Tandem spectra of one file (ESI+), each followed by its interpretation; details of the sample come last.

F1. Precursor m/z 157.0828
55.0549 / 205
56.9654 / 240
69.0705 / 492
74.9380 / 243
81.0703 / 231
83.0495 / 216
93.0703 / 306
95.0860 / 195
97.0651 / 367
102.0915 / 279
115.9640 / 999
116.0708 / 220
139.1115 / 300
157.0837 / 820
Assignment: The ion is C6H14NaO3+. Another ion of the same compound would help confirm this. Much of the strong signal is not assigned to this ion. tR 8.6 min.

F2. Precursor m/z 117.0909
58.0657 / 138
59.0498 / 999 C3H7O+ (loss of C3H6O)
59.0734 / 105
72.0448 / 167
72.0813 / 95
73.0653 / 324 C4H9O+ (loss of C2H4O)
75.0266 / 203
79.8723 / 72
82.9482 / 73
89.0599 / 471 C4H9O2+ (loss of C2H4)
89.0793 / 460
99.0446 / 76
100.1123 / 359
117.0910 / 676 precursor
Assignment: Ion formula probably C6H13O2+. tR 8.5 min.

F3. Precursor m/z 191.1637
57.0706 / 153 C4H9+ (loss of C6H14O3)
59.0498 / 999 C3H7O+ (loss of C7H16O2)
73.0652 / 64 C4H9O+ (loss of C6H14O2)
95.0857 / 23
101.0599 / 26
119.0492 / 128
128.0189 / 40
131.0856 / 35
133.1008 / 36
145.1010 / 74
149.0230 / 105
150.0260 / 448
151.0278 / 20
173.1327 / 20
Assignment: Ion formula probably C10H23O3+. tR 8.4 min.
Ranked candidates for C10H22O3 [M+H]+: 1-(1-butoxypropan-2-yloxy)propan-2-ol, CCCCOCC(C)OCC(C)O, p=27%; not listed, p=73%

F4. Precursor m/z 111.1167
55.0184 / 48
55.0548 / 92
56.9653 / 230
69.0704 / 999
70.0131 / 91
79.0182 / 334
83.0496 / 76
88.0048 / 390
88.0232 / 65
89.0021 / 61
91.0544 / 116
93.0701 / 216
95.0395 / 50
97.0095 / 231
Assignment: The ion is C8H15+. This scan alone may not settle the call. tR 8.7 min.

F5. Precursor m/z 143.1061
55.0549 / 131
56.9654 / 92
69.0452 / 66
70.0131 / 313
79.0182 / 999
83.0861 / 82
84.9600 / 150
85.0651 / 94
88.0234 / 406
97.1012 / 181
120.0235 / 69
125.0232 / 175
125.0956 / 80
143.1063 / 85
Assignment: Ion C8H15O2+, likely [M+H]+ of C8H14O2; structure open. Much of the strong signal is not assigned to this ion. tR 8.4 min.

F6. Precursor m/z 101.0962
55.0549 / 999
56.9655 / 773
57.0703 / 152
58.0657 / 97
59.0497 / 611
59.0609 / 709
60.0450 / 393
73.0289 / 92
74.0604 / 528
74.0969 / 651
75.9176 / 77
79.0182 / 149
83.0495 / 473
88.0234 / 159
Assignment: Ion C6H13O+, likely [M+H]+ of C6H12O; structure open. tR 8.3 min.

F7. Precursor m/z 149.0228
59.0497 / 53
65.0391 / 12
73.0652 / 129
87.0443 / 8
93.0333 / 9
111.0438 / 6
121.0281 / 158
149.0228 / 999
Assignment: The ion is C8H5O3+. tR 8.4 min.

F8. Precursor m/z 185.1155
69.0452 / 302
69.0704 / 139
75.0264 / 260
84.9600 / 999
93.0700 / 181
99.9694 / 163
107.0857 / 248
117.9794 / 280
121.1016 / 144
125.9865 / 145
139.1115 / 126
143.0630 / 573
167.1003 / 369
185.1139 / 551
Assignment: Precursor loses CH2O2 to 139.1115. By mass alone: 139.1115 C9H15O+, 107.0857 C8H11+, 93.0700 C7H9+. No formula scored well. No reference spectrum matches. tR 8.4 min.

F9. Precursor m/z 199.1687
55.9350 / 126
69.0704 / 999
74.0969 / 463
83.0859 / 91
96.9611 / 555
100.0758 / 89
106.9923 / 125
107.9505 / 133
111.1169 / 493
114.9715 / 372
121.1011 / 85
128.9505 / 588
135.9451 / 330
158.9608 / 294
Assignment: Ion C12H23O2+, likely [M+H]+ of C12H22O2; structure open. Much of the strong signal is not assigned to this ion. tR 8.5 min.

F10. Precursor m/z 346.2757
75.0265 / 999 C3H7S+
93.0367 / 377 C3H9OS+
98.9843 / 60
117.0727 / 255 C6H13S+
197.1325 / 61
201.0899 / 176
255.1732 / 105
265.1580 / 91
283.1679 / 228
286.2188 / 394 C16H32NOS+ (loss of C3H8O)
301.1782 / 279
304.2290 / 705 C16H34NO2S+ (loss of C3H6)
305.2312 / 106
329.1738 / 103
Assignment: Ion formula probably C19H40NO2S+. This scan alone may not settle the call. tR 8.3 min.

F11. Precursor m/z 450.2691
97.1016 / 78 C7H13+
107.0856 / 50 C8H11+
125.0960 / 242 C8H13O+
137.0595 / 150 C8H9O2+
171.1012 / 476 C9H15O3+
189.1121 / 260 C9H17O4+
227.1270 / 999 C12H19O4+
228.1296 / 49
245.1378 / 504 C12H21O5+
246.1409 / 60
251.1782 / 45
297.1853 / 54
397.2202 / 77 C21H33O7+ (loss of 2 H2O + NH3)
415.2319 / 151 C21H35O8+ (loss of H2O + NH3)
Assignment: Ion formula probably C21H40NO9+. tR 8.6 min.

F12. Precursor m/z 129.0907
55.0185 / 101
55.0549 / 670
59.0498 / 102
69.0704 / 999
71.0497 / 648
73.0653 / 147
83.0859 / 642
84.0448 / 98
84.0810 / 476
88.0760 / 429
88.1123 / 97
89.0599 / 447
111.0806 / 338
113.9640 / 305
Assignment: Precursor loses H2O to 111.0806, CH2O2 to 83.0859, C2H4O2 to 69.0704. By mass alone: 111.0806 C7H11O+, 89.0599 C4H9O2+, 88.0760 C4H10NO+, 84.0810 C5H10N+, 84.0448 C4H6NO+, 83.0859 C6H11+, 73.0653 C4H9O+, 71.0497 C4H7O+, 69.0704 C5H9+, 59.0498 C3H7O+, 55.0549 C4H7+, 55.0185 C3H3O+. No formula scored well. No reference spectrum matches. tR 8.3 min.

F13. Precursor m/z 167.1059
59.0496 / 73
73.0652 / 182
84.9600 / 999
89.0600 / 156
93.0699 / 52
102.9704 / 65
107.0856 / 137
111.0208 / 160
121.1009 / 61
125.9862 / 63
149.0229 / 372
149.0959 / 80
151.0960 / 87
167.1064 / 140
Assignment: Ion C10H15O2+, likely [M+H]+ of C10H14O2; structure open. Much of the strong signal is not assigned to this ion. tR 8.4 min.

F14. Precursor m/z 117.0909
58.0656 / 91
59.0497 / 999 C3H7O+ (loss of C3H6O)
59.0734 / 75
66.9421 / 61
71.0688 / 70
72.0449 / 164
73.0652 / 191 C4H9O+ (loss of C2H4O)
75.0265 / 348
89.0600 / 649 C4H9O2+ (loss of C2H4)
89.0793 / 163
93.0367 / 75
100.1121 / 154
117.0909 / 184 precursor
Assignment: Ion formula probably C6H13O2+. May be an in-source fragment. tR 8.7 min.

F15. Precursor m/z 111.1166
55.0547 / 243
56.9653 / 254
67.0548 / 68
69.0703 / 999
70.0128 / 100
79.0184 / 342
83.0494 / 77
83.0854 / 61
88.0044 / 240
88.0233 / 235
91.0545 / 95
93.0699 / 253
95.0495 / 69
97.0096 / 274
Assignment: The ion is C8H15+. This scan alone may not settle the call. tR 8.3 min.

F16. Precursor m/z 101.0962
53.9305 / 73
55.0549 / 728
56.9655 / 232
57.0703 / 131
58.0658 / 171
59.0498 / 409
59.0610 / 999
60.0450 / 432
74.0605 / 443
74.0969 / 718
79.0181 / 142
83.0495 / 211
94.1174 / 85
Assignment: Ion C6H13O+, likely [M+H]+ of C6H12O; structure open. tR 8.7 min.

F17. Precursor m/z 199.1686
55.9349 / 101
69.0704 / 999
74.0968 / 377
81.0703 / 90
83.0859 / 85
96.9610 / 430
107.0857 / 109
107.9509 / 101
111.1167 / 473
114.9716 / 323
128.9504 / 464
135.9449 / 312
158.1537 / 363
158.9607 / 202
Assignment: Ion C12H23O2+, likely [M+H]+ of C12H22O2; structure open. Much of the strong signal is not assigned to this ion. tR 8.7 min.

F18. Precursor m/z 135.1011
59.0496 / 39
73.0653 / 999 C4H9O+ from *CCOCC
74.0685 / 34
89.0600 / 210 C4H9O2+ (loss of C2H6O)
91.0543 / 14
93.0697 / 11
107.0488 / 15
117.0908 / 16
135.1009 / 10 precursor
Assignment: [M+H]+ of C6H14O3, probably 2-(2-Ethoxyethoxy)ethanol, CCOCCOCCO. Likely class: Organooxygen compounds. tR 8.5 min.
Ranked candidates for C6H14O3 [M+H]+: 2-(2-Ethoxyethoxy)ethanol, CCOCCOCCO, p=80%; not listed, p=20%

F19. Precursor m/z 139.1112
56.9654 / 999
69.0340 / 70 C4H5O+ (loss of C5H10)
69.0703 / 474 C5H9+ (loss of C4H6O)
79.0546 / 218 C6H7+ (loss of C3H8O)
81.0702 / 326 C6H9+ (loss of C3H6O)
83.0495 / 933 C5H7O+ (loss of C4H8)
93.0701 / 696 C7H9+ (loss of C2H6O)
95.0858 / 330 C7H11+ (loss of C2H4O)
97.0650 / 319 C6H9O+ (loss of C3H6)
98.9615 / 348
98.9846 / 77
116.9717 / 187
121.1014 / 518 C9H13+ (loss of H2O)
139.1113 / 913 precursor
Assignment: The ion is C9H15O+. tR 8.6 min.

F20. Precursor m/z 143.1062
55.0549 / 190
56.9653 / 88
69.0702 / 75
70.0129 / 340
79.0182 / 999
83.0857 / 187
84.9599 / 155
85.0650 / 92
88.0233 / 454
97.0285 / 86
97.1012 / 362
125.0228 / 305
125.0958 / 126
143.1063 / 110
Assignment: Ion C8H15O2+, likely [M+H]+ of C8H14O2; structure open. Much of the strong signal is not assigned to this ion. tR 8.6 min.

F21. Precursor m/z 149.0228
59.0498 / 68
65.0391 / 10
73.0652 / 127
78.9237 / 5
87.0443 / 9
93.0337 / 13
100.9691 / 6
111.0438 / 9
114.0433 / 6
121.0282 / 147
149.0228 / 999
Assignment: The ion is C8H5O3+. tR 8.6 min.

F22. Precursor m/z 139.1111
56.9655 / 999
69.0341 / 77 C4H5O+ (loss of C5H10)
69.0704 / 369 C5H9+ (loss of C4H6O)
79.0546 / 80 C6H7+ (loss of C3H8O)
81.0702 / 170 C6H9+ (loss of C3H6O)
83.0495 / 795 C5H7O+ (loss of C4H8)
93.0702 / 539 C7H9+ (loss of C2H6O)
95.0858 / 301 C7H11+ (loss of C2H4O)
97.0650 / 168 C6H9O+ (loss of C3H6)
98.9615 / 168
98.9839 / 96
116.9721 / 139
121.1011 / 391 C9H13+ (loss of H2O)
139.1114 / 852 precursor
Assignment: The ion is C9H15O+. tR 8.4 min.
Ranked candidates for C9H14O [M+H]+: 2,4-Nonadienal, CCCCC=CC=CC=O, p=14%; Isophorone, CC1=CC(=O)CC(C)(C)C1, p=10%; CC(C)C1C=CC(=O)CC1, p=4%; not listed, p=72%

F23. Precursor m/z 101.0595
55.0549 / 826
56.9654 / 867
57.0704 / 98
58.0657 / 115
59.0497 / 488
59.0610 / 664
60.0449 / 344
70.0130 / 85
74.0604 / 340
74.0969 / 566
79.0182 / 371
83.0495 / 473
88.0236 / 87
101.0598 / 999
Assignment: The ion is C5H9O2+. tR 8.3 min.

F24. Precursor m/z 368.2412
159.1164 / 180 C12H15+
173.1317 / 234 C13H17+ (loss of C7H17NO5)
199.1477 / 490 C15H19+ (loss of C5H15NO5)
201.1263 / 179 C14H17O+ (loss of C6H17NO4)
241.1942 / 233 C18H25+ (loss of C2H9NO5)
245.1520 / 182
251.1785 / 212 C19H23+ (loss of CH11NO5)
257.1894 / 192 C18H25O+ (loss of C2H9NO4)
259.2045 / 237 C18H27O+ (loss of C2H7NO4)
269.1891 / 999 C19H25O+ (loss of CH9NO4)
287.2001 / 750 C19H27O2+ (loss of CH7NO3)
297.1841 / 171 C20H25O2+ (loss of H9NO3)
315.1938 / 394 C20H27O3+ (loss of 2 H2O + NH3)
333.2037 / 374 C20H29O4+ (loss of H2O + NH3)
Assignment: Ion C20H34NO5+, likely [M+NH4]+ of C20H30O5; structure open. tR 8.5 min.

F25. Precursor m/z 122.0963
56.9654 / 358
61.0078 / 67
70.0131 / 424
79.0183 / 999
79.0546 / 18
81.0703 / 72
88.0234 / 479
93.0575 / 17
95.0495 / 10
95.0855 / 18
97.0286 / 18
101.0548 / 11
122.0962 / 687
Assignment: The ion is C8H12N+. This scan alone may not settle the call. Much of the strong signal is not assigned to this ion. tR 8.4 min.

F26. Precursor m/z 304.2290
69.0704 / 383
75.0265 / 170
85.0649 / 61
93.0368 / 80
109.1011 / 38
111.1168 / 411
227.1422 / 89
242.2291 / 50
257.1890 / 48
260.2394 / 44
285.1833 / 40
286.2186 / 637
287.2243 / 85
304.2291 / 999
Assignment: Precursor loses H2O to 286.2186. Ranked ion formulas (unconfirmed): C16H34NO2S+ (70% of fragment height). If right, neutral C16H33NO2S, [M+H]+. Assuming C16H34NO2S+: main product ions: 286.2186 C16H32NOS+, 260.2394 C15H34NS+, 111.1168 C8H15+, 109.1011 C8H13+, 93.0368 C3H9OS+, 85.0649 C5H9O+, 75.0265 C3H7S+, 69.0704 C5H9+. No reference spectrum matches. tR 8.6 min.

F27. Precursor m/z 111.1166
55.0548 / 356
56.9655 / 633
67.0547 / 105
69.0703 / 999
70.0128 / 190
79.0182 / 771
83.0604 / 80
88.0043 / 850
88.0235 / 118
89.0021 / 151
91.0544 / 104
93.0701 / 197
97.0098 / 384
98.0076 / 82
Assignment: The ion is C8H15+. This scan alone may not settle the call. tR 8.5 min.

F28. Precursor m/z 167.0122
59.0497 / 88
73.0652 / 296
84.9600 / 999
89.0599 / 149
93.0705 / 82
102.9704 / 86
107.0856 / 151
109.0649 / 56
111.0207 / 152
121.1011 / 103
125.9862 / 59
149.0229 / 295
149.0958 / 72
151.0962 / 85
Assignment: By mass alone: 59.0497 C3H7O+. No formula scored well. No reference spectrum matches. tR 8.4 min.

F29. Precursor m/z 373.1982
95.0858 / 113 C7H11+
99.0807 / 109 C6H11O+
107.0856 / 117 C8H11+
109.1012 / 94 C8H13+
127.0755 / 149 C7H11O2+
137.0591 / 107 C8H9O2+
167.1067 / 123 C10H15O2+
179.1072 / 105 C11H15O2+ (loss of C9H15NaO3)
283.2630 / 96
311.1977 / 135 C19H28NaO2+ (loss of CH2O3)
337.1984 / 460
338.2030 / 129
355.1854 / 618 C20H28NaO4+ (loss of H2O)
373.1957 / 999 precursor
Assignment: Ion formula probably C20H30NaO5+. tR 8.5 min.

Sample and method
The study covers: Bacteria, Fungi
Mass spectrometer: Q Exactive Plus
Setting: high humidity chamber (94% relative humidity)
Material: building material coupon swab
Study: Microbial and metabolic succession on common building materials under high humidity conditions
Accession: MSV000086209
